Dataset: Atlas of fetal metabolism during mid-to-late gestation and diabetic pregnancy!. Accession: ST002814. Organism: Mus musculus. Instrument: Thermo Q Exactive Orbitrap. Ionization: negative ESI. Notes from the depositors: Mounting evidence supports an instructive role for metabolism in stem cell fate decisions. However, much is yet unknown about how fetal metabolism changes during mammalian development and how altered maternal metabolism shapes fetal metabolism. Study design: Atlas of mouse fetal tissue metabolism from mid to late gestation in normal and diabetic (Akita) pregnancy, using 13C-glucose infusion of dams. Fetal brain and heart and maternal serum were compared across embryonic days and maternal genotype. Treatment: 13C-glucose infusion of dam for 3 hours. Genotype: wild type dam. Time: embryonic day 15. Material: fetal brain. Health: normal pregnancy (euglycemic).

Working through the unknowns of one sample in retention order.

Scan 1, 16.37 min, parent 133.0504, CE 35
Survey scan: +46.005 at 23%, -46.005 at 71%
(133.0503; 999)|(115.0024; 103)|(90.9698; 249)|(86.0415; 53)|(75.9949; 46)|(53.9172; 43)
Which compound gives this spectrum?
Ion formula probably C5H9O4-.

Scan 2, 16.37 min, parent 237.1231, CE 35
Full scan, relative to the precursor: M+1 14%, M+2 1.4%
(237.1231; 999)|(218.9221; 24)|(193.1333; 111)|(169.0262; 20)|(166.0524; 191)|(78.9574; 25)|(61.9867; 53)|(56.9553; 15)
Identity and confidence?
Ion formula probably C12H17N2O3-. This scan alone may not settle the call.

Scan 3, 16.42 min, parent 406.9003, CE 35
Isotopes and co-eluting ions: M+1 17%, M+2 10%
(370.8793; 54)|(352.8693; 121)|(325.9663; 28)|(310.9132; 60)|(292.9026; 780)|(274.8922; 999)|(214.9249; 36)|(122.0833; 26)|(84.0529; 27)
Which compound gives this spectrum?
Likely inorganic or metal-containing ion.

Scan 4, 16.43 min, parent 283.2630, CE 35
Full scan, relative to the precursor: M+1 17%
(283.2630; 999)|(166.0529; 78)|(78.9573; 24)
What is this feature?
Ion formula probably C18H35O2-.

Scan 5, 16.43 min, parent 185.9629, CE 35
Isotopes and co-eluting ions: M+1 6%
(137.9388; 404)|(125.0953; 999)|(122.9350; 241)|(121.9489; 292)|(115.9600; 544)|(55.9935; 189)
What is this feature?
Likely inorganic or metal-containing ion. This scan alone may not settle the call.

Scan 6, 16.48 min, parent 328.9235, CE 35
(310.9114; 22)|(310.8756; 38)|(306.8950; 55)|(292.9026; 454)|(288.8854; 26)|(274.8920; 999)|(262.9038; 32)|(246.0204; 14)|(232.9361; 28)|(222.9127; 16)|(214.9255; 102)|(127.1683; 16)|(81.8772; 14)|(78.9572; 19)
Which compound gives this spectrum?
Likely inorganic or metal-containing ion.

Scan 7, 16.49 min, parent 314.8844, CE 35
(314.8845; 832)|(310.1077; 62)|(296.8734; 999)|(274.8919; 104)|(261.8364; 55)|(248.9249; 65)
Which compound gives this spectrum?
Likely inorganic or metal-containing ion. This scan alone may not settle the call.

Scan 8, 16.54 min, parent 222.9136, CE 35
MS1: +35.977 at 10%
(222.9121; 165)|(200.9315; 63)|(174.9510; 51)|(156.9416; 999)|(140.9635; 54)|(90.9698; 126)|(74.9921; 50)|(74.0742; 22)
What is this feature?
Likely inorganic or metal-containing ion.

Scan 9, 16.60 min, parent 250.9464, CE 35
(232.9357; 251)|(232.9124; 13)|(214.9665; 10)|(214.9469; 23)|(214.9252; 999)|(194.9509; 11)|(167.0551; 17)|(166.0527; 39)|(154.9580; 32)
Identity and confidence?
Likely inorganic or metal-containing ion.

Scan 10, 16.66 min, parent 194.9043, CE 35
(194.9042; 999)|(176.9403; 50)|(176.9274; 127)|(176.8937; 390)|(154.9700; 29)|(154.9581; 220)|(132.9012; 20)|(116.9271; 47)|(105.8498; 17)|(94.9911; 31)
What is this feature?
Likely inorganic or metal-containing ion.

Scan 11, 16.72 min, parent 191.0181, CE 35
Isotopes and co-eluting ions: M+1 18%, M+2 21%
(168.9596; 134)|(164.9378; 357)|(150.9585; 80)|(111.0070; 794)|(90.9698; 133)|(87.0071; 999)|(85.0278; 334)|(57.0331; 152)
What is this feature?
Ion formula probably C6H7O7-. The call may need more than this one scan. Much of the strong signal is not assigned to this ion.

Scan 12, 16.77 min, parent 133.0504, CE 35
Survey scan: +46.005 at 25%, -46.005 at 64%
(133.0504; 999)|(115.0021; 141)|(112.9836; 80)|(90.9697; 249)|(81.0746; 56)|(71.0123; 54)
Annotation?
Ion formula probably C5H9O4-. This scan alone may not settle the call.

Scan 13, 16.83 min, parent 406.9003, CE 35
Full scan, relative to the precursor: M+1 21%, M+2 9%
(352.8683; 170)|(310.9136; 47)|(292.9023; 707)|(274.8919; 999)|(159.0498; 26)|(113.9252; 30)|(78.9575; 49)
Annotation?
Likely inorganic or metal-containing ion.

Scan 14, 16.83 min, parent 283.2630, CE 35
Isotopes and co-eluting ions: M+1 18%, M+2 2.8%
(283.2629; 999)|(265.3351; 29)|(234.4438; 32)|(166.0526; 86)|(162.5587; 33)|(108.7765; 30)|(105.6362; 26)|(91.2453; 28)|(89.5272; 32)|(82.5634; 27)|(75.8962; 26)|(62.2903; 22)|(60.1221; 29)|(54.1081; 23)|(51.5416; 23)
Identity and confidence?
Ion formula probably C18H35O2-.

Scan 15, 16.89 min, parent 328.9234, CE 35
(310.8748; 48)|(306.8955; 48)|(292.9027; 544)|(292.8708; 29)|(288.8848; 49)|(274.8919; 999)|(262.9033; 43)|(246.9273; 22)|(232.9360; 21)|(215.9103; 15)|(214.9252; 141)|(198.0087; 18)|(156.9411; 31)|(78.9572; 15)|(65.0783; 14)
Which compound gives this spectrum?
Likely inorganic or metal-containing ion.

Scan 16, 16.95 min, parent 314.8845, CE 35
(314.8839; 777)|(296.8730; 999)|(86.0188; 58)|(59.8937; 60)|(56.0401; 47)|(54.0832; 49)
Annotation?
Likely inorganic or metal-containing ion.

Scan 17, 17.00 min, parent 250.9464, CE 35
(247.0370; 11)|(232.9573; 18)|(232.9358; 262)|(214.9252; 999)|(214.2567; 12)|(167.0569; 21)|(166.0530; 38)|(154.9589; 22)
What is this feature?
Likely inorganic or metal-containing ion.

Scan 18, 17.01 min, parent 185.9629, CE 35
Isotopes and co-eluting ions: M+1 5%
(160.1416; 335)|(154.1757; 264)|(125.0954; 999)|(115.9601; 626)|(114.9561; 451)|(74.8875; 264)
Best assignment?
Likely inorganic or metal-containing ion. This scan alone may not settle the call.

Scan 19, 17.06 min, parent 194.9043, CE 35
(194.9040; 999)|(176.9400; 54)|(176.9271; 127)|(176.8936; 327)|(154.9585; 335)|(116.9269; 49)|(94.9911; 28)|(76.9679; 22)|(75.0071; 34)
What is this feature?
Likely inorganic or metal-containing ion. The spectrum may be mixed.

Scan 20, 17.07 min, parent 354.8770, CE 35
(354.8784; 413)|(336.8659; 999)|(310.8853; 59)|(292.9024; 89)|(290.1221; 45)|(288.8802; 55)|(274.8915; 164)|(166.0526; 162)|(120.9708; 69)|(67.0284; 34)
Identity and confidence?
Likely inorganic or metal-containing ion.

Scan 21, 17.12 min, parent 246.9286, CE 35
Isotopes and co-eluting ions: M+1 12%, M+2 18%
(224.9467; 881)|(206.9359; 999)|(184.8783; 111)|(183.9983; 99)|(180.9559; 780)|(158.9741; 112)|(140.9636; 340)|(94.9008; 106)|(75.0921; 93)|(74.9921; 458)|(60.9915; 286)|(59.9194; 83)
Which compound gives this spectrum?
Likely inorganic or metal-containing ion.

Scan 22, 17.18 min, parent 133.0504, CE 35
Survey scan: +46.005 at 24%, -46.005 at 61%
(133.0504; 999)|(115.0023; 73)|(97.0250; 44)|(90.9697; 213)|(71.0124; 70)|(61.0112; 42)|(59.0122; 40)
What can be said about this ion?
Ion formula probably C5H9O4-. This scan alone may not settle the call.

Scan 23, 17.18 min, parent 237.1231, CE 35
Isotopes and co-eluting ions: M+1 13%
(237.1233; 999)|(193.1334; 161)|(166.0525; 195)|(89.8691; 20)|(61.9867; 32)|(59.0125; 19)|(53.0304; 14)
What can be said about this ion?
Mass differences fit CO2 to 193.1334. Candidate ion formulas, none certain: C12H17N2O3- (59% of fragment height). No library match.

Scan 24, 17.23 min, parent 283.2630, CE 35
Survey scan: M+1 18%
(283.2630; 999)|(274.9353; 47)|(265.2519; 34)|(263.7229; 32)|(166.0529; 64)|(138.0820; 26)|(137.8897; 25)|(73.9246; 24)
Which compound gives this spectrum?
Ion formula probably C18H35O2-.

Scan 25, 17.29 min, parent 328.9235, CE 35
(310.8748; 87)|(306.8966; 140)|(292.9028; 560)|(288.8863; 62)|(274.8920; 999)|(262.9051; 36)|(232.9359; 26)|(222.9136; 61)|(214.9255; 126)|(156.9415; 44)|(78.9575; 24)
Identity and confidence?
Likely inorganic or metal-containing ion.
